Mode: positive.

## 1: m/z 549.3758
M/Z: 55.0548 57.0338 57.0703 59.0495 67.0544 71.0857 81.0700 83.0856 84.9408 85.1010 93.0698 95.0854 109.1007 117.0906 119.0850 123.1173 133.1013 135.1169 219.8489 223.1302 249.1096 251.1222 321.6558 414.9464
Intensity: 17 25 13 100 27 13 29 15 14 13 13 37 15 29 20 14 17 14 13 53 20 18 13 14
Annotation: Small ions: 119.0850 C9H11+, 117.0906 C6H13O2+, 95.0854 C7H11+, 83.0856 C6H11+, 81.0700 C6H9+, 67.0544 C5H7+, 59.0495 C3H7O+, 57.0338 C3H5O+. Tentative formulas, best first: C30H54NaO7+ 0.12. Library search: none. RT = 454 s

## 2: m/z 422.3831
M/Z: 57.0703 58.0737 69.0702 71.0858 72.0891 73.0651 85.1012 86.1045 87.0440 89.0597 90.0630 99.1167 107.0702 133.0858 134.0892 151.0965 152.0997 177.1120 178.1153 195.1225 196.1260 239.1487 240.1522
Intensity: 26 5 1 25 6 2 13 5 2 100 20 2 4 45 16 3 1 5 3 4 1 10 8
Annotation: Fragment formulas: 85.1012 C6H13+, 71.0858 C5H11+, 57.0703 C4H9+. Tentatively 2-[2-[2-(2-pentadecoxyethoxy)ethoxy]ethoxy]ethanol, CCCCCCCCCCCCCCCOCCOCCOCCOCCO or a related isomer (C23H48O5, [M+NH4]+). Likely class: Organooxygen compounds. Estimated probability 0.60. RT = 445 s.
Candidates for C23H48O5 [M+NH4]+, with the chance of each: 60% 2-[2-[2-(2-pentadecoxyethoxy)ethoxy]ethoxy]ethanol, CCCCCCCCCCCCCCCOCCOCCOCCOCCO | 40% none of these

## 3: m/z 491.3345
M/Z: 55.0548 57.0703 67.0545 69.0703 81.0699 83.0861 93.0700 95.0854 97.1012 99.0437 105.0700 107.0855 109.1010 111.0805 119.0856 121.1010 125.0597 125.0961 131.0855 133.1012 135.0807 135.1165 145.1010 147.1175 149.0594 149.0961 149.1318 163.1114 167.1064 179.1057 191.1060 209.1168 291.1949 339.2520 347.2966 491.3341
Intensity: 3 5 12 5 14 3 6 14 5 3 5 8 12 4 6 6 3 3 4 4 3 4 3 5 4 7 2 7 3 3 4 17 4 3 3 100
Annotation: Small ions: 163.1114 C11H15O+, 149.0961 C10H13O+, 109.1010 C8H13+, 107.0855 C8H11+, 95.0854 C7H11+, 93.0700 C7H9+, 81.0699 C6H9+, 67.0545 C5H7+. Tentative formulas, best first: C27H48NaO6+ 0.14. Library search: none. RT = 454 s

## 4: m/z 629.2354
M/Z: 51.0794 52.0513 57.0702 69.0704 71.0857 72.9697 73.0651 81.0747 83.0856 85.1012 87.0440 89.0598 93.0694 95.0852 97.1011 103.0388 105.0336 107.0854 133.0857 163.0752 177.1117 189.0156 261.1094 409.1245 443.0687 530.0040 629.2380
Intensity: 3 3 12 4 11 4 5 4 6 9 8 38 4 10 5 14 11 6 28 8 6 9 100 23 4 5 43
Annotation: Ion C34H38NaO10+, likely [M+Na]+ of C34H38O10; structure open. This scan alone may not settle the call. Estimated probability 0.77. RT = 450 s

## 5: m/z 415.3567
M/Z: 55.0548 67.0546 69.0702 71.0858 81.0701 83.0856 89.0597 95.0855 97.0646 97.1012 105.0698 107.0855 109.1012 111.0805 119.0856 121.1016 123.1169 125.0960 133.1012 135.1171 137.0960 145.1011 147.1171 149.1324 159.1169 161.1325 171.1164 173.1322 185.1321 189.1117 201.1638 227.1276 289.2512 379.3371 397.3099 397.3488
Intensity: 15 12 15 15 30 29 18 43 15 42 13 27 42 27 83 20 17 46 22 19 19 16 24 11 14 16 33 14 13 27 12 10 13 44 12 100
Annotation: Ion C28H47O2+, likely [M+H]+ of C28H46O2; structure open. Estimated probability 0.85. RT = 446 s

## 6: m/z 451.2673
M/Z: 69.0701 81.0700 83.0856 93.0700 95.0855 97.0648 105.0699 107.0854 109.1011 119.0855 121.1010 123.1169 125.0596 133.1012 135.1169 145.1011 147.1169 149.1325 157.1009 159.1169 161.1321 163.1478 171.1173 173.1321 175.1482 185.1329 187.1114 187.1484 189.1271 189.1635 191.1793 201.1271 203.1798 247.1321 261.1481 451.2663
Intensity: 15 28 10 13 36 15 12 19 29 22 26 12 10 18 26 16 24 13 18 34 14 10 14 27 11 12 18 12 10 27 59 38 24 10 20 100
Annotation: Small ions: 173.1321 C13H17+, 159.1169 C12H15+, 147.1169 C11H15+, 135.1169 C10H15+, 119.0855 C9H11+, 109.1011 C8H13+, 95.0855 C7H11+, 81.0700 C6H9+. Formula: undetermined. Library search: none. RT = 449 s

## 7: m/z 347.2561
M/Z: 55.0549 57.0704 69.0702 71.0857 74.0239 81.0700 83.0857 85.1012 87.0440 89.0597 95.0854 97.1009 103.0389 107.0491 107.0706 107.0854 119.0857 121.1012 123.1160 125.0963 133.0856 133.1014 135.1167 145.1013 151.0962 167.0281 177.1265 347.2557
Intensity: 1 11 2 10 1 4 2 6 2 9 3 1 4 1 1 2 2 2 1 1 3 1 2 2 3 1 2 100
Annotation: Small ions: 119.0857 C9H11+, 107.0854 C8H11+, 103.0389 C4H7O3+, 95.0854 C7H11+, 89.0597 C4H9O2+, 85.1012 C6H13+, 81.0700 C6H9+, 71.0857 C5H11+. Possible markers: 89.0597 (polyethylene glycol unit). Formula: undetermined. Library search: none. RT = 447 s

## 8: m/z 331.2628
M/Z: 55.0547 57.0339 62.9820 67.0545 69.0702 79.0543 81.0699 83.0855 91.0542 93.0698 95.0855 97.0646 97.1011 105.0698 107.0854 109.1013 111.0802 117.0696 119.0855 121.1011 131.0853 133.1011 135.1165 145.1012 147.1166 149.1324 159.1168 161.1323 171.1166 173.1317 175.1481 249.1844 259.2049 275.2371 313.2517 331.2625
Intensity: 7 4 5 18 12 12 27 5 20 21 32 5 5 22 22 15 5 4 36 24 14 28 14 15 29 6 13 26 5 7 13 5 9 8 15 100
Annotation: Mass differences fit H2O to 313.2517. Assigned ions: 147.1166 C11H15+, 119.0855 C9H11+, 95.0855 C7H11+. Tentatively the lipid FA 22:4;O (C22H36O3, [M+H-H2O]+). Estimated probability 0.81. RT = 449 s

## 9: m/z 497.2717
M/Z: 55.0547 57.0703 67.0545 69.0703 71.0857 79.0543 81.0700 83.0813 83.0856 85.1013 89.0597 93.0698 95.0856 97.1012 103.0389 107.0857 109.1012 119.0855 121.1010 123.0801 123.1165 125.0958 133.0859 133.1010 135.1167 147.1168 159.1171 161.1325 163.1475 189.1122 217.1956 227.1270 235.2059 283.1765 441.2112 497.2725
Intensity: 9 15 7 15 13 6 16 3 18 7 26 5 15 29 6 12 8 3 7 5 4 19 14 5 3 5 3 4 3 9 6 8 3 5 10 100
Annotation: Ion C24H42NaO9+, likely [M+Na]+ of C24H42O9; structure open. This scan alone may not settle the call. Estimated probability 0.86. RT = 453 s

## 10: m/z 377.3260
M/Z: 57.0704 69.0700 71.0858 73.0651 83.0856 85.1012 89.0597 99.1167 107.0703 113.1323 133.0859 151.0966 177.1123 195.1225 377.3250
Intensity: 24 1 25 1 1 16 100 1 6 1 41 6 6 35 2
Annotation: Tentatively 2-[2-[2-(2-tridecoxyethoxy)ethoxy]ethoxy]ethanol, CCCCCCCCCCCCCOCCOCCOCCOCCO or a related isomer (C21H44O5, [M+H]+). Likely class: Organooxygen compounds. Estimated probability 0.58. RT = 448 s.
Candidates for C21H44O5 [M+H]+, with the chance of each: 58% 2-[2-[2-(2-tridecoxyethoxy)ethoxy]ethoxy]ethanol, CCCCCCCCCCCCCOCCOCCOCCOCCO | 42% none of these

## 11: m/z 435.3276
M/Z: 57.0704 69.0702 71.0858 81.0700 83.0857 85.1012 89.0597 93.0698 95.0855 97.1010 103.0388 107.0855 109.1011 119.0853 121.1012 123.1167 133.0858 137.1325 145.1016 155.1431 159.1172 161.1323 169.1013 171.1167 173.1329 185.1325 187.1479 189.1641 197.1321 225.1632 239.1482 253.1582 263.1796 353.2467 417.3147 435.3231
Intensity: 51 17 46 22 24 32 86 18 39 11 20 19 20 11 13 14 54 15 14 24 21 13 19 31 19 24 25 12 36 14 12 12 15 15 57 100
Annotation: Small ions: 171.1167 C13H15+, 155.1431 C10H19O+, 95.0855 C7H11+, 89.0597 C4H9O2+, 85.1012 C6H13+, 83.0857 C6H11+, 81.0700 C6H9+, 71.0858 C5H11+. Possible markers: 89.0597 (polyethylene glycol unit). Formula: undetermined. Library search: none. RT = 447 s

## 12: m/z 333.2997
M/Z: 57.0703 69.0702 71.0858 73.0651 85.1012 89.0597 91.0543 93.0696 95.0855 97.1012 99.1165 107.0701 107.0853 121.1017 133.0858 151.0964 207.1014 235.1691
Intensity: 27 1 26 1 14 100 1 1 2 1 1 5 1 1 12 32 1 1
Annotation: Tentatively 2-[2-(2-tridecoxyethoxy)ethoxy]ethanol, CCCCCCCCCCCCCOCCOCCOCCO or a related isomer (C19H40O4, [M+H]+). Likely class: Organooxygen compounds. Estimated probability 0.65. RT = 455 s.
Candidates for C19H40O4 [M+H]+, with the chance of each: 65% 2-[2-(2-tridecoxyethoxy)ethoxy]ethanol, CCCCCCCCCCCCCOCCOCCOCCO | 4% 2-[2-[2-(11-methyldodecoxy)ethoxy]ethoxy]ethanol, CC(C)CCCCCCCCCCOCCOCCOCCO | 31% none of these

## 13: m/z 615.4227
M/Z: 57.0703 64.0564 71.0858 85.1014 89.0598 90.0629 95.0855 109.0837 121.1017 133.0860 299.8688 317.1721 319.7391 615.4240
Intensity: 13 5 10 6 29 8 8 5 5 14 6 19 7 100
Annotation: Main product ions: 317.1721 C17H26NaO4+, 95.0855 C7H11+, 71.0858 C5H11+, 57.0703 C4H9+. Ion C35H60NaO7+, likely [M+Na]+ of C35H60O7; structure open. Estimated probability 0.73. RT = 455 s

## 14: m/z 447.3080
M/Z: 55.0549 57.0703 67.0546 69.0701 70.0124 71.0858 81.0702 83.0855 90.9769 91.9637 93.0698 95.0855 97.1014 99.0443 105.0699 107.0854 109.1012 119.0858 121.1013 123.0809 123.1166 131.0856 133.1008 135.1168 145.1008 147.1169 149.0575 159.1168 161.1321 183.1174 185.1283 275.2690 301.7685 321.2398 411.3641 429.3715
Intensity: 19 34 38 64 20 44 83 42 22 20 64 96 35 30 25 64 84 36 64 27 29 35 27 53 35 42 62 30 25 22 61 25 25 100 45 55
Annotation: Small ions: 135.1168 C10H15+, 109.1012 C8H13+, 107.0854 C8H11+, 95.0855 C7H11+, 93.0698 C7H9+, 81.0702 C6H9+, 71.0858 C5H11+, 69.0701 C5H9+. Tentative formulas, best first: C25H44NaO5+ 0.10. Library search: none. RT = 454 s

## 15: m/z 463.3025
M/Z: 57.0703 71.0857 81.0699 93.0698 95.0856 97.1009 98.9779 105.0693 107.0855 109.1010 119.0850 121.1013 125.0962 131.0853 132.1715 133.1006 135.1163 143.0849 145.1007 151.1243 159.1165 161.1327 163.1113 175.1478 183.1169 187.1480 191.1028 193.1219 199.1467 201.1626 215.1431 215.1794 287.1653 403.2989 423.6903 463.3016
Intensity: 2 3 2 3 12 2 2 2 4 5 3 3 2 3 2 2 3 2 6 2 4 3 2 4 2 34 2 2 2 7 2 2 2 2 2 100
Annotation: Tentative composition C25H44NaO6+. This ion alone may not settle the call. Estimated probability 0.76. RT = 452 s

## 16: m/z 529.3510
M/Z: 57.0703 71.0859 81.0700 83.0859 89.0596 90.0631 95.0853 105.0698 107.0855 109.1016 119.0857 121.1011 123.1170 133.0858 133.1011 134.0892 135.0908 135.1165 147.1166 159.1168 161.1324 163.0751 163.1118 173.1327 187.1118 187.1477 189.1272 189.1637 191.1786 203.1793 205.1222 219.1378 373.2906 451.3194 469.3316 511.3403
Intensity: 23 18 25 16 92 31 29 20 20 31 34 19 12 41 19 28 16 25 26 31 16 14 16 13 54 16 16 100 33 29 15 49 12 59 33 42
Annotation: Mass differences fit H2O to 511.3403. Small ions: 159.1168 C12H15+, 147.1166 C11H15+, 135.1165 C10H15+, 119.0857 C9H11+, 109.1016 C8H13+, 95.0853 C7H11+, 89.0596 C4H9O2+, 81.0700 C6H9+. Possible markers: 89.0596 (polyethylene glycol unit). Formula: undetermined. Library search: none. RT = 448 s

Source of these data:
Source given for the study: environmental samples
Instrument: Q Exactive
Sample: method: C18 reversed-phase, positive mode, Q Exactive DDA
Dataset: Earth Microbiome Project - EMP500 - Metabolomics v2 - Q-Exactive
Keywords: Earth Microbiome Project, Sequencing, Soil, Sediment, Animal, Water
